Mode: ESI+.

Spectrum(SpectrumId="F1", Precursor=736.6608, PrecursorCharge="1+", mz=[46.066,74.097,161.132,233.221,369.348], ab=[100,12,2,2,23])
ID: Fragments with one fitting formula: 74.097 C4H12N+, 46.066 C2H8N+.

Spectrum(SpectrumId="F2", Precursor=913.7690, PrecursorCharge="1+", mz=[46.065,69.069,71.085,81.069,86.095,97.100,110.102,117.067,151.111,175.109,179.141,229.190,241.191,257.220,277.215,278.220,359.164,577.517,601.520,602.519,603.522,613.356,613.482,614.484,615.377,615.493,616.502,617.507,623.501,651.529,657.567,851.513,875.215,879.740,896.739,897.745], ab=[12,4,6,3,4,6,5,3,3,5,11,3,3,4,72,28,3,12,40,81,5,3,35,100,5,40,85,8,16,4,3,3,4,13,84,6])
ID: Losses from the precursor: NH3 to 896.739. Fragments with one fitting formula: 46.065 C2H8N+.

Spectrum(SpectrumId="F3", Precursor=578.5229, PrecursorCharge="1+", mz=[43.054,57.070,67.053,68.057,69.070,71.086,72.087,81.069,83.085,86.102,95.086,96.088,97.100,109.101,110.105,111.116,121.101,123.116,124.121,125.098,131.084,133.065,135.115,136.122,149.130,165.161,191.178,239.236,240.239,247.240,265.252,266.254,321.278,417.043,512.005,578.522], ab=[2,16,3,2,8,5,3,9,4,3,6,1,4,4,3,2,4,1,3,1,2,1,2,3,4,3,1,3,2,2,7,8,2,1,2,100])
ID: Fragments with one fitting formula: 121.101 C9H13+, 111.116 C8H15+, 109.101 C8H13+, 83.085 C6H11+, 81.069 C6H9+, 71.086 C5H11+, 69.070 C5H9+, 57.070 C4H9+, 43.054 C3H7+.

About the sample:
Organism or sample type: Homo sapiens
Instrument: 6545 Q-TOF LC/MS
Dose: 20 uL injection
Project: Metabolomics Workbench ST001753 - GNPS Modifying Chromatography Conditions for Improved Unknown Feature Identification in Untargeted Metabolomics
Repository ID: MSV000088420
